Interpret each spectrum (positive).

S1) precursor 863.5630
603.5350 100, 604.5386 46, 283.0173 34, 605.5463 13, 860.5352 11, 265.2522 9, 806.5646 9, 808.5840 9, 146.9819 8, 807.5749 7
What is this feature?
Fragment formulas: 807.5749 C43H84O11P+, 603.5350 C39H71O4+, 283.0173 C15H8O4P+, 265.2522 C18H33O+. Ion C45H84O13P+, likely [M+H]+ of C45H83O13P; structure open. tR 504 s.

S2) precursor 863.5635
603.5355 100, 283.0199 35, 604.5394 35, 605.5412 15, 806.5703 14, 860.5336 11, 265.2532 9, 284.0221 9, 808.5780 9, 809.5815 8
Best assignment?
Ion C45H84O13P+, likely [M+H]+ of C45H83O13P; structure open. A better scan would help confirm this. tR 505 s.

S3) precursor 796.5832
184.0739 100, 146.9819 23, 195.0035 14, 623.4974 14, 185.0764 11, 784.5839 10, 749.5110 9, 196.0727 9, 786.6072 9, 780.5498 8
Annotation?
Main product ions: 623.4974 C34H72O7P+, 184.0739 C5H15NO4P+. Ion C45H83NO8P+, likely [M+H]+ of C45H82NO8P; structure open. Class: Glycerophospholipids. tR 515 s.

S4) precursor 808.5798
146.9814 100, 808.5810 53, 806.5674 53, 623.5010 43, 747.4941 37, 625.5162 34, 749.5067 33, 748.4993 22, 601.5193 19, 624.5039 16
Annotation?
Neutral losses: C3H9N to 749.5067. Main product ions: 749.5067 C41H75NaO8P+, 146.9814 C2H5NaO4P+. Best ion formula, uncertain: C44H84NNaO8P+. Class: Glycerophospholipids. tR 516 s.

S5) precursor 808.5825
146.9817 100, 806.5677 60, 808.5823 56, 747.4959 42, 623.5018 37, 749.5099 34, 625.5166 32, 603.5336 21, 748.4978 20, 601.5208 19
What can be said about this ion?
Neutral losses: C3H9N to 749.5099. Fragments: 749.5099 C41H75NaO8P+, 601.5208 C39H69O4+, 146.9817 C2H5NaO4P+. Best ion formula, uncertain: C44H84NNaO8P+. Class: Glycerophospholipids. tR 531 s.

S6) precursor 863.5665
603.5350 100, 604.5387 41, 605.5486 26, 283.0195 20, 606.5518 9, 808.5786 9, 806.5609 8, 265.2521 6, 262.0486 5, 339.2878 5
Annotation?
Ion C45H84O13P+, likely [M+H]+ of C45H83O13P; structure open. tR 542 s.

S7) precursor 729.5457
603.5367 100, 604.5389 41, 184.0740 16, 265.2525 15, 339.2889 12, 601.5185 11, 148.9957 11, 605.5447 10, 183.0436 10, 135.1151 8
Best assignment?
Peaks explained: 603.5367 C39H71O4+, 339.2889 C21H39O3+, 265.2525 C18H33O+. Ion C41H78O8P+, likely [M+H]+ of C41H77O8P; structure open. Class: Glycerophospholipids. tR 543 s.
Ranked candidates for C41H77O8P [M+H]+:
  CCCCCCCCC=CCCCCCCCC(=O)OCC(COP(=O)(O)OCC)OC(=O)CCCCCCCC=CCCCCCCCC (0.30)
  CCCCCCCCC=CCCCCCCCC(=O)OCC(COP(=O)(OC)OC)OC(=O)CCCCCCCC=CCCCCCCCC (0.07)
  CCCCCCCC=CCCCCCCCC(=O)OCC(COP(=O)(O)OCC)OC(=O)CCCCCCCC=CCCCCCCCCC (0.05)
  something else (0.58)

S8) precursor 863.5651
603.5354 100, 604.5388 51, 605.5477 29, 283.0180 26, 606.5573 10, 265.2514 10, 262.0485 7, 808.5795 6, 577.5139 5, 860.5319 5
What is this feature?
Fragments: 605.5477 C39H73O4+, 603.5354 C39H71O4+, 265.2514 C18H33O+. Ion C45H84O13P+, likely [M+H]+ of C45H83O13P; structure open. tR 544 s.

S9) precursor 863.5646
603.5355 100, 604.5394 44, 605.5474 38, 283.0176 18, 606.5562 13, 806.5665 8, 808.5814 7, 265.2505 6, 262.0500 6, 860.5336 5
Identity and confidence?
Assigned ions: 605.5474 C39H73O4+, 603.5355 C39H71O4+. Ion C45H84O13P+, likely [M+H]+ of C45H83O13P; structure open. tR 549 s.

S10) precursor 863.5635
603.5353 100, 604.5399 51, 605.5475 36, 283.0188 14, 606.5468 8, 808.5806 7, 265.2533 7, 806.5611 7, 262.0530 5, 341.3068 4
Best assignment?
Main product ions: 605.5475 C39H73O4+, 603.5353 C39H71O4+, 265.2533 C18H33O+. Ion C45H84O13P+, likely [M+H]+ of C45H83O13P; structure open. tR 558 s.

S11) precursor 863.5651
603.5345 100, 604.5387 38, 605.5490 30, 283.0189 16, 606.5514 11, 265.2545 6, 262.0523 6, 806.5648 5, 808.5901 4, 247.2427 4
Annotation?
Ion C45H84O13P+, likely [M+H]+ of C45H83O13P; structure open. tR 559 s.

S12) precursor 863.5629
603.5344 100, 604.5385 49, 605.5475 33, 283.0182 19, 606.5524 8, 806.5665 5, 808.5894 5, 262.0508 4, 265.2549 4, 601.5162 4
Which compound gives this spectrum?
Ion C45H84O13P+, likely [M+H]+ of C45H83O13P; structure open. tR 562 s.

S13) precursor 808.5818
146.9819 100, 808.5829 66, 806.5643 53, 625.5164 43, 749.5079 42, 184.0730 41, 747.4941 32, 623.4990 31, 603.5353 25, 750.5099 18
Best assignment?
Neutral losses: C3H9N to 749.5079. Best ion formula, uncertain: C44H84NNaO8P+. Class: Glycerophospholipids. tR 564 s.

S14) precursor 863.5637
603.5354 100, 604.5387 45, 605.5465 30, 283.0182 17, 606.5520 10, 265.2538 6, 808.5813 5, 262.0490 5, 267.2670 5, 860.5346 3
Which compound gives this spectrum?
Assigned ions: 605.5465 C39H73O4+, 603.5354 C39H71O4+, 267.2670 C18H35O+, 265.2538 C18H33O+. Ion C45H84O13P+, likely [M+H]+ of C45H83O13P; structure open. tR 564 s.

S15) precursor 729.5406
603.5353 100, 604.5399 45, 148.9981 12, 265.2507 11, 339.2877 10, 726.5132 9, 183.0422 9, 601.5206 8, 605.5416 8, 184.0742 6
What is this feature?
Peaks explained: 603.5353 C39H71O4+, 339.2877 C21H39O3+. [M+H]+ of C41H77O8P; a weak lead is CCCCCCCCC=CCCCCCCCC(=O)OCC(COP(=O)(O)OCC)OC(=O)CCCCCCCC=CCCCCCCCC or something close to it. Class: Glycerophospholipids. tR 575 s.
Ranked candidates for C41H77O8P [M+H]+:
  CCCCCCCCC=CCCCCCCCC(=O)OCC(COP(=O)(O)OCC)OC(=O)CCCCCCCC=CCCCCCCCC (0.55)
  CCCCCCCCC=CCCCCCCCC(=O)OCC(COP(=O)(OC)OC)OC(=O)CCCCCCCC=CCCCCCCCC (0.07)
  CCCCCCCC=CCCCCCCCC(=O)OCC(COP(=O)(O)OCC)OC(=O)CCCCCCCC=CCCCCCCCCC (0.05)
  something else (0.33)

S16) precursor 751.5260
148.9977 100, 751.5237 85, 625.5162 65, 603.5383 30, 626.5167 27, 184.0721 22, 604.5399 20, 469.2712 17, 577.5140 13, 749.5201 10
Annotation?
Ion C41H77NaO8P+, likely [M+Na]+ of C41H77O8P; structure open. Class: Glycerophospholipids. tR 580 s.
Ranked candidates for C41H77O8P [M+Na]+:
  CCCCCCCCC=CCCCCCCCC(=O)OCC(COP(=O)(O)OCC)OC(=O)CCCCCCCC=CCCCCCCCC (0.30)
  CCCCCCCCC=CCCCCCCCC(=O)OCC(COP(=O)(OC)OC)OC(=O)CCCCCCCC=CCCCCCCCC (0.07)
  something else (0.63)

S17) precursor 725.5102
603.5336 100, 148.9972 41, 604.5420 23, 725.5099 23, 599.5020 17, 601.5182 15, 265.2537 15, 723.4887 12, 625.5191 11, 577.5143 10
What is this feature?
Best ion formula, uncertain: C41H74O8P+. This ion alone may not settle the call. tR 583 s.

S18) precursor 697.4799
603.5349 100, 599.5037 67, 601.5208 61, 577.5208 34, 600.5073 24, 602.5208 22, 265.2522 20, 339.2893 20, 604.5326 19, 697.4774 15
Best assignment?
Neutral losses: H3PO4 to 599.5037. Best ion formula, uncertain: C37H71NaO8P+. Class: Glycerophospholipids. tR 598 s.

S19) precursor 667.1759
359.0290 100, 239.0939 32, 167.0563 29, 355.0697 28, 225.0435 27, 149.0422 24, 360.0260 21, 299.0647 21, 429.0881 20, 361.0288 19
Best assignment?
Likely siloxane background ion. tR 604 s.

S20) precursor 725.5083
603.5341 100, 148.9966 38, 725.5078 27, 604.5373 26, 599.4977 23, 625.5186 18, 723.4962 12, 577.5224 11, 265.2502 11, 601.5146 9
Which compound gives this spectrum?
Formula candidates: C39H75NaO8P+ (89% of fragment height). tR 605 s.

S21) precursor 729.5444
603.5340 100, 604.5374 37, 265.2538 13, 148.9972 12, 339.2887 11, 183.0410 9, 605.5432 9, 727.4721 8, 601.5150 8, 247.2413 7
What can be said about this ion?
[M+H]+ of C41H77O8P; a weak lead is CCCCCCCCC=CCCCCCCCC(=O)OCC(COP(=O)(O)OCC)OC(=O)CCCCCCCC=CCCCCCCCC or something close to it. Class: Glycerophospholipids. tR 607 s.
Ranked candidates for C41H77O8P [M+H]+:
  CCCCCCCCC=CCCCCCCCC(=O)OCC(COP(=O)(O)OCC)OC(=O)CCCCCCCC=CCCCCCCCC (0.55)
  CCCCCCCCC=CCCCCCCCC(=O)OCC(COP(=O)(OC)OC)OC(=O)CCCCCCCC=CCCCCCCCC (0.07)
  CCCCCCCC=CCCCCCCCC(=O)OCC(COP(=O)(O)OCC)OC(=O)CCCCCCCC=CCCCCCCCCC (0.05)
  something else (0.33)

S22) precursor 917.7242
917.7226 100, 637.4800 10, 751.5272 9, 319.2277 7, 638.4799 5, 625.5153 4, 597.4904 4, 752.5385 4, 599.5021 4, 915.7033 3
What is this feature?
No confident match or formula. tR 612 s.

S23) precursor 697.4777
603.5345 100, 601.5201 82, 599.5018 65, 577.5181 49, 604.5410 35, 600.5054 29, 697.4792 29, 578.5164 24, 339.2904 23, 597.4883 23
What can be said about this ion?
Neutral losses: H3PO4 to 599.5018. Main product ions: 601.5201 C37H70NaO4+, 599.5018 C37H68NaO4+, 577.5181 C35H70NaO4+, 339.2904 C21H39O3+. Best ion formula, uncertain: C37H71NaO8P+. tR 620 s.

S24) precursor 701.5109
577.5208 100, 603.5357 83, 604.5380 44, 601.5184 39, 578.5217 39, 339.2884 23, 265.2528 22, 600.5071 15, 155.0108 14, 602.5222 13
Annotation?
Neutral losses: H3PO4 to 603.5357. [M+H]+ of C39H73O8P; a weak lead is CCCCCC=CCC=CCCCCCCCC(=O)OCC(COP(=O)(O)OCC)OC(=O)CCCCCCCCCCCCCCC or something close to it. Class: Glycerophospholipids. tR 630 s.
Ranked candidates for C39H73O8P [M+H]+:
  1-palmitoyl-2-linoleoyl-glycero-3-phosphoethanol, CCCCCC=CCC=CCCCCCCCC(=O)OC(COC(=O)CCCCCCCCCCCCCCC)COP(=O)(O)OCC (0.30)
  CCCCCC=CCC=CCCCCCCCC(=O)OCC(COP(=O)(O)OCC)OC(=O)CCCCCCCCCCCCCCC (0.14)
  CCCCCC=CCCCCCCCC(=O)OCC(COP(=O)(O)OCC)OC(=O)CCCCCCCC=CCCCCCCCCC (0.06)
  CCCCCCCC=CCCCCCCCC(=O)OCC(COP(=O)(O)OCC)OC(=O)CCCCCCCC=CCCCCCCC (0.05)
  something else (0.45)

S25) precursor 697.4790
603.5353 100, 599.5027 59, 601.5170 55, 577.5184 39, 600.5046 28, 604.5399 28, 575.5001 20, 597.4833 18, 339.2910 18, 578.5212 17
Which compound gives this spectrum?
Neutral losses: H3PO4 to 599.5027. Best ion formula, uncertain: C37H71NaO8P+. Class: Glycerophospholipids. tR 630 s.

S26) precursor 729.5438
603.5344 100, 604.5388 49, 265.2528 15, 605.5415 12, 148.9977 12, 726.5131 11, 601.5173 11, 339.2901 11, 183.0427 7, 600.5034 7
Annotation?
Assigned ions: 603.5344 C39H71O4+, 601.5173 C39H69O4+, 339.2901 C21H39O3+, 265.2528 C18H33O+. [M+H]+ of C41H77O8P; a weak lead is CCCCCCCCC=CCCCCCCCC(=O)OCC(COP(=O)(O)OCC)OC(=O)CCCCCCCC=CCCCCCCCC or something close to it. Class: Glycerophospholipids. tR 632 s.
Ranked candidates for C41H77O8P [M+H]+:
  CCCCCCCCC=CCCCCCCCC(=O)OCC(COP(=O)(O)OCC)OC(=O)CCCCCCCC=CCCCCCCCC (0.55)
  CCCCCCCCC=CCCCCCCCC(=O)OCC(COP(=O)(OC)OC)OC(=O)CCCCCCCC=CCCCCCCCC (0.07)
  CCCCCCCC=CCCCCCCCC(=O)OCC(COP(=O)(O)OCC)OC(=O)CCCCCCCC=CCCCCCCCCC (0.05)
  something else (0.33)

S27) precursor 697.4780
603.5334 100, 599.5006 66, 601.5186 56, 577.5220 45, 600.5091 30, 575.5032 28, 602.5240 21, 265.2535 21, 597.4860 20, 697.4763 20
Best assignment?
Neutral losses: H3PO4 to 599.5006. Best ion formula, uncertain: C37H71NaO8P+. Class: Glycerophospholipids. tR 633 s.

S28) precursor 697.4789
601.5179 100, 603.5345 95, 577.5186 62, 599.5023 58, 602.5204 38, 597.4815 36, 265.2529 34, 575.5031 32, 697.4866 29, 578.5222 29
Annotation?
Neutral losses: H3PO4 to 599.5023. Peaks explained: 601.5179 C37H70NaO4+, 599.5023 C37H68NaO4+, 577.5186 C35H70NaO4+, 265.2529 C18H33O+. Best ion formula, uncertain: C37H71NaO8P+. tR 635 s.

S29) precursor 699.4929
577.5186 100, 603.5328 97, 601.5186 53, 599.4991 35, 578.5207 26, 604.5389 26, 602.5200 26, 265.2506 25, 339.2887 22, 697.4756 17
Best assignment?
Neutral losses: H3PO4 to 601.5186. tR 636 s.

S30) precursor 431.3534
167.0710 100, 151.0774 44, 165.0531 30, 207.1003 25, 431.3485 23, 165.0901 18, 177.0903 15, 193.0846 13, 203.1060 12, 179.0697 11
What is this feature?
Ion C28H47O3+, likely [M+H]+ of C28H46O3; structure open. tR 639 s.
Ranked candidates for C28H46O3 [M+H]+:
  CC1=C(C)C2=C(CCC(C)(CCCC(C)CCCC(C)CCCC(C)C)O2)C(=O)C1=O (0.11)
  CC(=CCC1=C(O)C(C)=C(C)C(=O)C1=O)CCCC(C)CCCC(C)CCCC(C)C (0.06)
  Cc1c(O)cc2c(c1C)OC(C)(CCCC(C)CCCC(C)CCCC(C)C)CC2=O (0.05)
  Cc1c(O)cc2c(c1C=O)OC(C)(CCCC(C)CCCC(C)CCCC(C)C)CC2 (0.03)
  something else (0.75)

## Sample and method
Instrument: maXis
Study design: Untargeted metabolomics survey of fermented liquids, beverages and infant formulas from the Global FoodOmics project, extracted with ethanol. The runs cover many different food types with no treatment design; blanks and standard mixes are included.
Run type: blank
Method: C18 RP-UHPLC, positive polarity, maXis Impact
Dataset: GFOP - Food - Plate18 fermentedLQ
MassIVE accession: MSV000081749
